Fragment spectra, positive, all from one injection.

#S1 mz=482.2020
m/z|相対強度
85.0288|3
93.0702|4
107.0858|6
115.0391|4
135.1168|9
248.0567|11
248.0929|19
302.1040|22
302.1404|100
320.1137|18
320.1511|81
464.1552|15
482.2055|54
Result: Ion C23H32NO10+, likely [M+H]+ of C23H31NO10; structure open. Retention 4.2 min.
Annotated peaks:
- 107.0858: C8H11+
- 135.1168: C10H15+
- 248.0567: C12H10NO5+
- 248.0929: C13H14NO4+
- 302.1040: C16H16NO5+
- 302.1404: C17H20NO4+
- 320.1137: C16H18NO6+
- 320.1511: C17H22NO5+
- 482.2055: precursor

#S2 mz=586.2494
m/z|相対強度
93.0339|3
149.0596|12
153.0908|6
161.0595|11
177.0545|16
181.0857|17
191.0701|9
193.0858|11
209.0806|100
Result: Tentatively Citrusin B, COc1cc(C(O)C(CO)Oc2c(OC)cc(C=CCO)cc2OC)ccc1OC1OC(CO)C(O)C(O)C1O or a related isomer (C27H36O13, [M+NH4]+). Retention 4.3 min.
Structure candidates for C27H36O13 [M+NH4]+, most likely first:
- Citrusin B, COc1cc(C(O)C(CO)Oc2c(OC)cc(C=CCO)cc2OC)ccc1OC1OC(CO)C(O)C(O)C1O 30%
- Guaiacylglycerol beta-sinapyl ether 7-O-glucoside, COc1cc(C(OC2OC(CO)C(O)C(O)C2O)C(CO)Oc2c(OC)cc(C=CCO)cc2OC)ccc1O 11%
- COc1cc(C(O)C(CO)Oc2c(OC)cc(C=CCOC3OC(CO)C(O)C(O)C3O)cc2OC)ccc1O 3%
- other 56%
Annotated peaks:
- 149.0596: C9H9O2+
- 153.0908: C9H13O2+
- 161.0595: C10H9O2+
- 177.0545: C10H9O3+
- 181.0857: C10H13O3+
- 191.0701: C11H11O3+
- 193.0858: C11H13O3+
- 209.0806: C11H13O4+

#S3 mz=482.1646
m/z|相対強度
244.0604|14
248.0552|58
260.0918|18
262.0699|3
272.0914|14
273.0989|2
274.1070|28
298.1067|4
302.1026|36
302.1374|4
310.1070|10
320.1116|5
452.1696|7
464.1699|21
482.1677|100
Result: Neutral losses: C6H12O6 to 302.1026. Candidate ion formulas, none certain: C22H28NO11+ (82% of fragment height). Under C22H28NO11+: assigned ions: 320.1116 C16H18NO6+, 302.1374 C17H20NO4+, 302.1026 C16H16NO5+, 298.1067 C17H16NO4+, 274.1070 C15H16NO4+, 272.0914 C15H14NO4+, 262.0699 C13H12NO5+, 260.0918 C14H14NO4+, 248.0552 C12H10NO5+, 244.0604 C13H10NO4+. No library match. Retention 4.6 min.

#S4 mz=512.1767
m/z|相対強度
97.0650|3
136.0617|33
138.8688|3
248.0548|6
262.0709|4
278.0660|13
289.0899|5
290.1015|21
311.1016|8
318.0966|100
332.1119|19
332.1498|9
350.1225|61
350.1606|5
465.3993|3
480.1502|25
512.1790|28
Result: Ion C23H30NO12+, likely [M+H]+ of C23H29NO12; structure open. Retention 4.5 min.
Annotated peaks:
- 248.0548: C12H10NO5+
- 278.0660: C13H12NO6+
- 290.1015: C15H16NO5+
- 318.0966: C16H16NO6+
- 332.1119: C17H18NO6+
- 332.1498: C18H22NO5+
- 350.1225: C17H20NO7+
- 350.1606: C18H24NO6+
- 480.1502: C22H26NO11+ (loss of CH4O)
- 512.1790: precursor

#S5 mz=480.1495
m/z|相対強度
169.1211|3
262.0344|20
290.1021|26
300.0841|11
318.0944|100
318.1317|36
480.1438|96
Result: Formula: undetermined. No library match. Retention 4.2 min.

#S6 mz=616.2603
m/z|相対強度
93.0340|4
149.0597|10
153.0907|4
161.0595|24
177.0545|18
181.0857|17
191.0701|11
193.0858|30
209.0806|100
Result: Tentatively COc1cc(C=CCO)cc(OC)c1OC(CO)C(O)c1cc(OC)c(OC2OC(CO)C(O)C(O)C2O)c(OC)c1 or a related isomer (C28H38O14, [M+NH4]+). Retention 4.3 min.
Structure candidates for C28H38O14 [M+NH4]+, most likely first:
- COc1cc(C=CCO)cc(OC)c1OC(CO)C(O)c1cc(OC)c(OC2OC(CO)C(O)C(O)C2O)c(OC)c1 11%
- COc1cc(C(O)C(COC2OC(CO)C(O)C(O)C2O)Oc2c(OC)cc(C=CCO)cc2OC)cc(OC)c1O 9%
- COc1cc(C(O)C(CO)Oc2c(OC)cc(C=CCOC3OC(CO)C(O)C(O)C3O)cc2OC)cc(OC)c1O 4%
- COc1cc(C(O)C(COC2C(O)OC(CO)C(O)C2O)Oc2c(OC)cc(C=CCO)cc2OC)cc(OC)c1O 3%
- other 73%
Annotated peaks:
- 149.0597: C9H9O2+
- 153.0907: C9H13O2+
- 161.0595: C10H9O2+
- 177.0545: C10H9O3+
- 181.0857: C10H13O3+
- 191.0701: C11H11O3+
- 193.0858: C11H13O3+
- 209.0806: C11H13O4+

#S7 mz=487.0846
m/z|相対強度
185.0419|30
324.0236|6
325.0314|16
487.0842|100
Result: Tentatively Hyperoside, O=c1c(OC2OC(CO)C(O)C(O)C2O)c(-c2ccc(O)c(O)c2)oc2cc(O)cc(O)c12 or a related isomer (C21H20O12, [M+Na]+). Likely class: Flavonoids. Retention 4.5 min.
Structure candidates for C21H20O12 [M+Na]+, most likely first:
- Hyperoside, O=c1c(OC2OC(CO)C(O)C(O)C2O)c(-c2ccc(O)c(O)c2)oc2cc(O)cc(O)c12 65%
- Isoquercitroside, O=c1c(OC2OC(C(O)CO)C(O)C2O)c(-c2ccc(O)c(O)c2)oc2cc(O)cc(O)c12 8%
- other 27%
Annotated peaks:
- 185.0419: C6H10NaO5+
- 324.0236: C15H9NaO7+•
- 325.0314: C15H10NaO7+
- 487.0842: precursor

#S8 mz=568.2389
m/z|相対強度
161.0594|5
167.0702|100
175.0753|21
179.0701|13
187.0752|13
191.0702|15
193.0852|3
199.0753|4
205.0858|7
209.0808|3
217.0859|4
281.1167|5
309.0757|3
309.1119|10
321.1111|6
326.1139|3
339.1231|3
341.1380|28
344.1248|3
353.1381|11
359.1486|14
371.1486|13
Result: Tentatively Scorzonoside, COc1cc(C2Oc3c(OC)cc(C=CCO)cc3C2CO)cc(OC)c1OC1OC(CO)C(O)C(O)C1O or a related isomer (C27H34O12, [M+NH4]+). Likely class: 2-arylbenzofuran flavonoids. Retention 4.4 min.
Structure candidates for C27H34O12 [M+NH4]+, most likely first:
- Scorzonoside, COc1cc(C2Oc3c(OC)cc(C=CCO)cc3C2CO)cc(OC)c1OC1OC(CO)C(O)C(O)C1O 13%
- COc1cc(C2Oc3c(OC)cc(C=CCO)cc3C2COC2OC(CO)C(O)C(O)C2O)cc(OC)c1O 4%
- other 83%
Annotated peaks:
- 161.0594: C10H9O2+
- 167.0702: C9H11O3+
- 175.0753: C11H11O2+
- 179.0701: C10H11O3+
- 187.0752: C12H11O2+
- 191.0702: C11H11O3+
- 205.0858: C12H13O3+
- 217.0859: C13H13O3+
- 281.1167: C18H17O3+
- 309.1119: C19H17O4+
- 341.1380: C20H21O5+
- 359.1486: C20H23O6+
- 371.1486: C21H23O6+

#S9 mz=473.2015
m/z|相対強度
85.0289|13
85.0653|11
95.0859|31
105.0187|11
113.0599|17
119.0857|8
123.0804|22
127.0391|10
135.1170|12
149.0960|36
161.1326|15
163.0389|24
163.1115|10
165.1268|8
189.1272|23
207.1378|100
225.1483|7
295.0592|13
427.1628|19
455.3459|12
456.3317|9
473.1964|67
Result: Neutral losses: C12H20O10 to 149.0960. Candidate ion formulas, none certain: C22H33O11+ (83% of fragment height). If right, neutral C22H32O11, [M+H]+. Under C22H33O11+: peaks explained: 225.1483 C13H21O3+, 207.1378 C13H19O2+, 189.1272 C13H17O+, 165.1268 C11H17O+, 163.1115 C11H15O+, 163.0389 C9H7O3+, 161.1326 C12H17+, 149.0960 C10H13O+, 135.1170 C10H15+, 127.0391 C6H7O3+, 123.0804 C8H11O+, 119.0857 C9H11+, 113.0599 C6H9O2+, 105.0187 C3H5O4+, 95.0859 C7H11+, 85.0653 C5H9O+, 85.0289 C4H5O2+. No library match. Retention 4.3 min.

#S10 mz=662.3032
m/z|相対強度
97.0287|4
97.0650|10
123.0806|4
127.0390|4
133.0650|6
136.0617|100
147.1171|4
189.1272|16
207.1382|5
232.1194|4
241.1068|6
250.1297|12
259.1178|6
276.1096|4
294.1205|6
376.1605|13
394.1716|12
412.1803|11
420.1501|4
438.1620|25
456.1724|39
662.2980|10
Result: Tentative composition C30H48NO15+. This scan alone may not settle the call. Retention 4.5 min.
Annotated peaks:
- 97.0650: C6H9O+
- 127.0390: C6H7O3+
- 133.0650: C9H9O+
- 189.1272: C13H17O+
- 207.1382: C13H19O2+
- 232.1194: C10H18NO5+
- 241.1068: C12H17O5+
- 250.1297: C10H20NO6+
- 259.1178: C12H19O6+
- 376.1605: C16H26NO9+
- 394.1716: C16H28NO10+
- 412.1803: C16H30NO11+
- 438.1620: C17H28NO12+
- 456.1724: C17H30NO13+
- 662.2980: precursor

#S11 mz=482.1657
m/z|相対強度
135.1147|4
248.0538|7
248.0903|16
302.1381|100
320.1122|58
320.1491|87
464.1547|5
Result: Ion C22H28NO11+, likely [M+H]+ of C22H27NO11; structure open. Retention 4.2 min.
Annotated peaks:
- 302.1381: C17H20NO4+
- 320.1122: C16H18NO6+
- 320.1491: C17H22NO5+
- 464.1547: C22H26NO10+ (loss of H2O)

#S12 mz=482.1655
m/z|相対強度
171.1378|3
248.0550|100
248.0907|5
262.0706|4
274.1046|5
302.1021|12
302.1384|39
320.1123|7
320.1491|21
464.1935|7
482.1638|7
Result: Ion C22H28NO11+, likely [M+H]+ of C22H27NO11; structure open. Retention 4.4 min.
Annotated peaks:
- 248.0550: C12H10NO5+
- 248.0907: C13H14NO4+
- 262.0706: C13H12NO5+
- 302.1021: C16H16NO5+
- 302.1384: C17H20NO4+
- 320.1123: C16H18NO6+
- 320.1491: C17H22NO5+
- 482.1638: precursor

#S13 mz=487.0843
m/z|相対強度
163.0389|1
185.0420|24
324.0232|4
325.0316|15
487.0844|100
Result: Tentatively Hyperoside, O=c1c(OC2OC(CO)C(O)C(O)C2O)c(-c2ccc(O)c(O)c2)oc2cc(O)cc(O)c12 or a related isomer (C21H20O12, [M+Na]+). Likely class: Flavonoids. Retention 4.5 min.
Structure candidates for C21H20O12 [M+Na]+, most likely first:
- Hyperoside, O=c1c(OC2OC(CO)C(O)C(O)C2O)c(-c2ccc(O)c(O)c2)oc2cc(O)cc(O)c12 65%
- Isoquercitroside, O=c1c(OC2OC(C(O)CO)C(O)C2O)c(-c2ccc(O)c(O)c2)oc2cc(O)cc(O)c12 8%
- other 27%
Annotated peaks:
- 185.0420: C6H10NaO5+
- 324.0232: C15H9NaO7+•
- 325.0316: C15H10NaO7+
- 487.0844: precursor

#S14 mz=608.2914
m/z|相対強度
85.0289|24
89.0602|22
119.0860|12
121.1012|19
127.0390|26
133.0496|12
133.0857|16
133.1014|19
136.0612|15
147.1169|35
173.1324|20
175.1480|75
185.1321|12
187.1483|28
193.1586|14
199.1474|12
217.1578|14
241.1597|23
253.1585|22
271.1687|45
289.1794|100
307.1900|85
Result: Ion C27H46NO14+, likely [M+NH4]+ of C27H42O14; structure open. Retention 4.3 min.
Annotated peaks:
- 85.0289: C4H5O2+
- 89.0602: C4H9O2+
- 119.0860: C9H11+
- 121.1012: C9H13+
- 127.0390: C6H7O3+
- 133.0496: C5H9O4+
- 133.0857: C6H13O3+
- 133.1014: C10H13+
- 147.1169: C11H15+
- 173.1324: C13H17+
- 175.1480: C13H19+
- 185.1321: C14H17+
- 187.1483: C14H19+
- 193.1586: C13H21O+
- 199.1474: C15H19+
- 217.1578: C15H21O+
- 241.1597: C17H21O+
- 253.1585: C18H21O+
- 271.1687: C18H23O2+
- 289.1794: C18H25O3+
- 307.1900: C18H27O4+

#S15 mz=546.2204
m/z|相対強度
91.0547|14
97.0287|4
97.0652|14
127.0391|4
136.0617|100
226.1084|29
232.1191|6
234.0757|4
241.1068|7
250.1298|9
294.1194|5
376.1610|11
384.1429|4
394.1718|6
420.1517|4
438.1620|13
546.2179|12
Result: Tentative composition C24H36NO13+. This scan alone may not settle the call. Retention 4.5 min.

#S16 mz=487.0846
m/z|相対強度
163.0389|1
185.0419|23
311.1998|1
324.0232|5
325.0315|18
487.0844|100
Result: Tentatively Hyperoside, O=c1c(OC2OC(CO)C(O)C(O)C2O)c(-c2ccc(O)c(O)c2)oc2cc(O)cc(O)c12 or a related isomer (C21H20O12, [M+Na]+). Likely class: Flavonoids. Retention 4.6 min.
Structure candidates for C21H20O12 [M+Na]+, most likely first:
- Hyperoside, O=c1c(OC2OC(CO)C(O)C(O)C2O)c(-c2ccc(O)c(O)c2)oc2cc(O)cc(O)c12 65%
- Isoquercitroside, O=c1c(OC2OC(C(O)CO)C(O)C2O)c(-c2ccc(O)c(O)c2)oc2cc(O)cc(O)c12 8%
- other 27%
Annotated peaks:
- 163.0389: C9H7O3+
- 185.0419: C6H10NaO5+
- 324.0232: C15H9NaO7+•
- 325.0315: C15H10NaO7+
- 487.0844: precursor

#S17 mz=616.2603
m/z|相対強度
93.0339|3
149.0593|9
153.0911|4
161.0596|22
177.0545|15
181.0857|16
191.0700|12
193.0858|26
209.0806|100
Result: Tentatively COc1cc(C=CCO)cc(OC)c1OC(CO)C(O)c1cc(OC)c(OC2OC(CO)C(O)C(O)C2O)c(OC)c1 or a related isomer (C28H38O14, [M+NH4]+). Likely class: Lignan glycosides. Retention 4.3 min.
Structure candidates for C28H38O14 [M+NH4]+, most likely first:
- COc1cc(C=CCO)cc(OC)c1OC(CO)C(O)c1cc(OC)c(OC2OC(CO)C(O)C(O)C2O)c(OC)c1 11%
- COc1cc(C(O)C(COC2OC(CO)C(O)C(O)C2O)Oc2c(OC)cc(C=CCO)cc2OC)cc(OC)c1O 9%
- COc1cc(C(O)C(CO)Oc2c(OC)cc(C=CCOC3OC(CO)C(O)C(O)C3O)cc2OC)cc(OC)c1O 4%
- COc1cc(C(O)C(COC2C(O)OC(CO)C(O)C2O)Oc2c(OC)cc(C=CCO)cc2OC)cc(OC)c1O 3%
- other 73%
Annotated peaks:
- 149.0593: C9H9O2+
- 153.0911: C9H13O2+
- 161.0596: C10H9O2+
- 177.0545: C10H9O3+
- 181.0857: C10H13O3+
- 191.0700: C11H11O3+
- 193.0858: C11H13O3+
- 209.0806: C11H13O4+

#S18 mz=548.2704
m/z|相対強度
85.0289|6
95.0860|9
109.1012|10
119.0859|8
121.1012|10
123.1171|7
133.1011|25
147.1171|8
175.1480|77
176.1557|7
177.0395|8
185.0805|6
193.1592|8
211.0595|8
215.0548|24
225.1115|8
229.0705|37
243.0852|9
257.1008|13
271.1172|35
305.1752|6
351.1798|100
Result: Ion C25H42NO12+, likely [M+NH4]+ of C25H38O12; structure open. Retention 4.4 min.
Annotated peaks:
- 85.0289: C4H5O2+
- 95.0860: C7H11+
- 109.1012: C8H13+
- 119.0859: C9H11+
- 121.1012: C9H13+
- 123.1171: C9H15+
- 133.1011: C10H13+
- 147.1171: C11H15+
- 175.1480: C13H19+
- 177.0395: C6H9O6+
- 185.0805: C9H13O4+
- 193.1592: C13H21O+
- 211.0595: C10H11O5+
- 215.0548: C9H11O6+
- 225.1115: C12H17O4+
- 229.0705: C10H13O6+
- 271.1172: C13H19O6+
- 305.1752: C18H25O4+
- 351.1798: C19H27O6+

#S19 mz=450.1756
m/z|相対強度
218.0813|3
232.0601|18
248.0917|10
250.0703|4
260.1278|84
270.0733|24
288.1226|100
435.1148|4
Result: Tentative composition C22H28NO9+. Retention 4.4 min.
Annotated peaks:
- 232.0601: C12H10NO4+
- 248.0917: C13H14NO4+
- 260.1278: C15H18NO3+
- 270.0733: C12H14O7+•
- 288.1226: C16H18NO4+

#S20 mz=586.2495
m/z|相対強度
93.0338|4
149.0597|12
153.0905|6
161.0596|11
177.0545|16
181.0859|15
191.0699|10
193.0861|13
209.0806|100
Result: Tentatively Citrusin B, COc1cc(C(O)C(CO)Oc2c(OC)cc(C=CCO)cc2OC)ccc1OC1OC(CO)C(O)C(O)C1O or a related isomer (C27H36O13, [M+NH4]+). Retention 4.3 min.
Structure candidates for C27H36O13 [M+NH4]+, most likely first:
- Citrusin B, COc1cc(C(O)C(CO)Oc2c(OC)cc(C=CCO)cc2OC)ccc1OC1OC(CO)C(O)C(O)C1O 30%
- Guaiacylglycerol beta-sinapyl ether 7-O-glucoside, COc1cc(C(OC2OC(CO)C(O)C(O)C2O)C(CO)Oc2c(OC)cc(C=CCO)cc2OC)ccc1O 11%
- COc1cc(C(O)C(CO)Oc2c(OC)cc(C=CCOC3OC(CO)C(O)C(O)C3O)cc2OC)ccc1O 3%
- other 56%
Annotated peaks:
- 93.0338: C6H5O+
- 149.0597: C9H9O2+
- 153.0905: C9H13O2+
- 161.0596: C10H9O2+
- 177.0545: C10H9O3+
- 181.0859: C10H13O3+
- 191.0699: C11H11O3+
- 193.0861: C11H13O3+
- 209.0806: C11H13O4+

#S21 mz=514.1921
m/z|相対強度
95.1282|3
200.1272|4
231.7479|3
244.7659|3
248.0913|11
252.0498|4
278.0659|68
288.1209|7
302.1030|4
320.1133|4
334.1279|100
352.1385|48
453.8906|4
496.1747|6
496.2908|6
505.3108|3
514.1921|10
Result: Tentative composition C23H32NO12+. Retention 4.3 min.
Annotated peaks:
- 248.0913: C13H14NO4+
- 252.0498: C11H10NO6+
- 278.0659: C13H12NO6+
- 334.1279: C17H20NO6+
- 352.1385: C17H22NO7+
- 514.1921: precursor

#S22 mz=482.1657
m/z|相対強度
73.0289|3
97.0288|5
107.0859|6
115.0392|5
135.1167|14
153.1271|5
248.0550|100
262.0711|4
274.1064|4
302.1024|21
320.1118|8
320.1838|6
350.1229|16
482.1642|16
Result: Tentative composition C22H28NO11+. Retention 4.3 min.
Annotated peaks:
- 97.0288: C5H5O2+
- 107.0859: C8H11+
- 115.0392: C5H7O3+
- 135.1167: C10H15+
- 153.1271: C10H17O+
- 248.0550: C12H10NO5+
- 274.1064: C15H16NO4+
- 302.1024: C16H16NO5+
- 320.1118: C16H18NO6+
- 350.1229: C17H20NO7+
- 482.1642: precursor

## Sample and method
Source: Ptelea trifoliata
Instrument: Orbitrap Fusion
Study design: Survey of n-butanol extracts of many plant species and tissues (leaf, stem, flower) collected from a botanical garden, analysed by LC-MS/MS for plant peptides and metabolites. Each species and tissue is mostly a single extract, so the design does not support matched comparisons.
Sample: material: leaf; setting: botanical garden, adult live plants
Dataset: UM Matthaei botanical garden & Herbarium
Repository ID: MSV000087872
